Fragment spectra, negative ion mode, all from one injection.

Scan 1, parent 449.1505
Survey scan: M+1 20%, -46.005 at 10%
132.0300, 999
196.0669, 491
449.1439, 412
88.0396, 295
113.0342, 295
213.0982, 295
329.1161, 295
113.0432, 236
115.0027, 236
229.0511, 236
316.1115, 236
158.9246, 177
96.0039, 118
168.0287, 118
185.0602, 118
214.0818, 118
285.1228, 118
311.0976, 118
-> Ion formula C16H25N4O11-; adduct and structure open. A better scan would help confirm this. Confidence 0.92. RT 7.7 min.
Assigned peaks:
- 285.1228: C11H17N4O5-
- 214.0818: C8H12N3O4-
- 185.0602: C12H9O2-
- 132.0300: C4H6NO4-
- 115.0027: C4H3O4-
- 113.0342: C4H5N2O2-
- 88.0396: C3H6NO2-

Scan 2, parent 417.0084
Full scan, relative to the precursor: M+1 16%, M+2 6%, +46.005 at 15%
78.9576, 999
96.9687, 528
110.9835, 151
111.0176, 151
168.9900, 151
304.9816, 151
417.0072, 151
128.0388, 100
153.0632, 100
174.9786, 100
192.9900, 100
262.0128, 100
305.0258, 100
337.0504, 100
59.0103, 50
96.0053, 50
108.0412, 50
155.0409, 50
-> C10H15N2O12P2-; most likely C10H16N2O12P2 as [M-H]-. No structure assigned. A better scan would help confirm this. Confidence 0.88. RT 7.7 min.
Assigned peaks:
- 417.0072: C10H15N2O12P2- (precursor)
- 262.0128: C8H9NO7P-
- 192.9900: C5H6O6P-
- 174.9786: C5H4O5P-
- 96.9687: H2O4P-
- 78.9576: O3P-
Ranked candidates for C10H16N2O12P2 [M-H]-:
- COP(=O)(O)OP(=O)(O)OCC1OC(n2ccc(=O)[nH]c2=O)C(O)C1O 23%
- COP(=O)(O)OC1C(COP(=O)(O)O)OC(n2ccc(=O)[nH]c2=O)C1O 6%
- Cc1cn(C2OC(COP(=O)(O)OP(=O)(O)O)C(O)C2O)c(=O)[nH]c1=O 4%
- CC1(O)C(O)C(COP(=O)(O)OP(=O)(O)O)OC1n1ccc(=O)[nH]c1=O 4%
- O=c1ccn(C2OC(COP(=O)(O)OP(=O)(O)O)C(CO)C2O)c(=O)[nH]1 4%
- not listed 59%

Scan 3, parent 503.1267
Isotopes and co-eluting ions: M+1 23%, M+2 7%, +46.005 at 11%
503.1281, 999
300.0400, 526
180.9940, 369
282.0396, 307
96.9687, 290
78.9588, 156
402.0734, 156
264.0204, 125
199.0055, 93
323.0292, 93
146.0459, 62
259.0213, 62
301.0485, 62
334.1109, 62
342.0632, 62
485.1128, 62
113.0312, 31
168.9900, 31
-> C16H28N2O14P-; most likely C16H29N2O14P as [M-H]-. No structure assigned. A better scan would help confirm this. Confidence 0.90. RT 7.7 min.
Assigned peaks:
- 503.1281: C16H28N2O14P- (precursor)
- 485.1128: C16H26N2O13P- (loss of H2O)
- 282.0396: C8H13NO8P-
- 146.0459: C5H8NO4-
- 96.9687: H2O4P-
- 78.9588: O3P-
Ranked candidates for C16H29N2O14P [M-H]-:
- diacetylchitobiose-6'-phosphate, CC(=O)NC1C(O)OC(CO)C(OC2OC(COP(=O)(O)O)C(O)C(O)C2NC(C)=O)C1O 13%
- alpha-ManpAc-(1-P-6)-ManpAc, CC(=O)NC1C(O)OC(COP(=O)(O)OC2OC(CO)C(O)C(O)C2NC(C)=O)C(O)C1O 6%
- CC(=O)NC1C(O)OC(COC2OC(CO)C(OP(=O)(O)O)C(O)C2NC(C)=O)C(O)C1O 4%
- not listed 77%

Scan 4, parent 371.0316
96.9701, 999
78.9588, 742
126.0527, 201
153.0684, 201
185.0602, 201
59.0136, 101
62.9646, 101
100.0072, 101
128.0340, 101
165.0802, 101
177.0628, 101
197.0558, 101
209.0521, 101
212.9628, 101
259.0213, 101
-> Likely inorganic or metal-containing ion. A better scan would help confirm this. Confidence 0.76. RT 7.7 min.

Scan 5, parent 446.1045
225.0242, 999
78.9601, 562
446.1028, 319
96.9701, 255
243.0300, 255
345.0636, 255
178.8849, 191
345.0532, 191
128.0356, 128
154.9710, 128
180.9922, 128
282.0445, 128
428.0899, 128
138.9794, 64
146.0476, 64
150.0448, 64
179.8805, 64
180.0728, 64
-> C14H25NO13P-; most likely C14H26NO13P as [M-H]-. No structure assigned. A better scan would help confirm this. Confidence 0.90. RT 7.8 min.
Assigned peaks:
- 446.1028: C14H25NO13P- (precursor)
- 282.0445: C8H12NO10-
- 243.0300: C13H7O5-
- 225.0242: C6H9O9-
- 180.9922: C4H6O6P-
- 138.9794: C2H4O5P-
- 128.0356: C5H6NO3-
- 96.9701: H2O4P-
- 78.9601: O3P-

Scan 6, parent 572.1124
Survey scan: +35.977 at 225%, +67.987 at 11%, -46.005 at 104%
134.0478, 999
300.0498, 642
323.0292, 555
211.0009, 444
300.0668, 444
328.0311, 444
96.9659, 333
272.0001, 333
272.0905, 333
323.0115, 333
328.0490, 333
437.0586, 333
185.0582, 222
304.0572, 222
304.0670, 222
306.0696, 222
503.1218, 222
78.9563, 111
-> Tentative composition C19H23N7O12P-. A better scan would help confirm this. Confidence 0.75. RT 7.7 min.

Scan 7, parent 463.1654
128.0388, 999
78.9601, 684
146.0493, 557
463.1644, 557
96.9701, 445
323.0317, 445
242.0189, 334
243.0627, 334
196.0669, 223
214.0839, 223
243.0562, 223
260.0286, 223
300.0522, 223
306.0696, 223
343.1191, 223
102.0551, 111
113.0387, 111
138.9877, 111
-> C17H27N4O11-; most likely C17H28N4O11 as [M-H]-. No structure assigned. A better scan would help confirm this. Confidence 0.86. RT 7.7 min.
Assigned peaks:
- 463.1644: C17H27N4O11- (precursor)
- 300.0522: C15H10NO6-
- 243.0627: C9H11N2O6-
- 214.0839: C8H12N3O4-
- 138.9877: C2H3O7-
- 113.0387: C9H5-
- 102.0551: C4H8NO2-

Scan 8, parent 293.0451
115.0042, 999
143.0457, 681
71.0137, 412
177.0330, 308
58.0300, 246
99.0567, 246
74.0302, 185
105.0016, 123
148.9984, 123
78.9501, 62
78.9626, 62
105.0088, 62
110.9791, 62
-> Ion formula C9H13N2O7S-; adduct and structure open. Likely class: Carboxylic acids and derivatives. A better scan would help confirm this. Confidence 0.97. RT 7.8 min.
Assigned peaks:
- 177.0330: C5H9N2O3S-
- 143.0457: C5H7N2O3-
- 115.0042: C4H3O4-
- 105.0016: C3H5O2S-
- 99.0567: C4H7N2O-
- 71.0137: C3H3O2-
- 58.0300: C2H4NO-

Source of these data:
Species: Homo sapiens
Mass spectrometer: ABI Sciex 6600 TripleTOF
Genotype: wild type
Strain: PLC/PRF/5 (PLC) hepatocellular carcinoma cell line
Material: Cultured cells
Sample: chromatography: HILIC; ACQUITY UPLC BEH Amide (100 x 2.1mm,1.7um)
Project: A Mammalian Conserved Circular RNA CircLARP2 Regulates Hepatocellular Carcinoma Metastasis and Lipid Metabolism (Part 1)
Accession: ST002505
